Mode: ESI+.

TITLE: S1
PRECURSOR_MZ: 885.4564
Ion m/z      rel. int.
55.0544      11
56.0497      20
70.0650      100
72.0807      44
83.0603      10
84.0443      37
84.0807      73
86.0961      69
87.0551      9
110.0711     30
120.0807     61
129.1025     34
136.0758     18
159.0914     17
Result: By mass alone: 159.0914 C10H11N2+, 136.0758 C8H10NO+, 129.1025 C6H13N2O+, 120.0807 C8H10N+, 110.0711 C5H8N3+, 87.0551 C3H7N2O+, 86.0961 C5H12N+, 84.0807 C5H10N+, 84.0443 C4H6NO+, 83.0603 C4H7N2+, 72.0807 C4H10N+, 70.0650 C4H8N+, 56.0497 C3H6N+, 55.0544 C4H7+. Often a marker: 159.0914 (tryptophan immonium), 136.0758 (tyrosine immonium), 120.0807 (phenylalanine immonium); isomers are possible. Eluted at 289 s.

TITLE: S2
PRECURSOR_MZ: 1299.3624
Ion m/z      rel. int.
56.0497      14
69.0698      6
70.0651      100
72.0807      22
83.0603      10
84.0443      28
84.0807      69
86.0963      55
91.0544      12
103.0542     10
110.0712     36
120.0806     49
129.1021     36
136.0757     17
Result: Tentative composition C63H61Cl2N10O17+. A better scan would help confirm this. Eluted at 296 s.
Peak formulas, by exact mass: m/z 56.0497 C3H6N+; m/z 69.0698 C5H9+; m/z 70.0651 C4H8N+; m/z 72.0807 C4H10N+; m/z 83.0603 C4H7N2+; m/z 84.0443 C4H6NO+; m/z 84.0807 C5H10N+; m/z 86.0963 C5H12N+; m/z 91.0544 C7H7+; m/z 103.0542 C8H7+; m/z 110.0712 C5H8N3+; m/z 120.0806 C8H10N+; m/z 129.1021 C6H13N2O+; m/z 136.0757 C8H10NO+

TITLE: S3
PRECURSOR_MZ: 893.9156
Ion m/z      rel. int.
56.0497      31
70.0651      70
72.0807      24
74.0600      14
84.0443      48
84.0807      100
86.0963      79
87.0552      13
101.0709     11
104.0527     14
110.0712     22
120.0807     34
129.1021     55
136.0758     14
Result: By mass alone: 136.0758 C8H10NO+, 129.1021 C6H13N2O+, 120.0807 C8H10N+, 110.0712 C5H8N3+, 101.0709 C4H9N2O+, 87.0552 C3H7N2O+, 86.0963 C5H12N+, 84.0807 C5H10N+, 84.0443 C4H6NO+, 74.0600 C3H8NO+, 72.0807 C4H10N+, 70.0651 C4H8N+, 56.0497 C3H6N+. Often a marker: 120.0807 (phenylalanine immonium), 110.0712 (histidine immonium), 86.0963 (leucine or isoleucine immonium); isomers are possible. Eluted at 304 s.

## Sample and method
Organism: Mus musculus
MS platform: Q Exactive
Sample: material: ileum; extract: 70% methanol
Study: BAAT knockout mouse metabolome
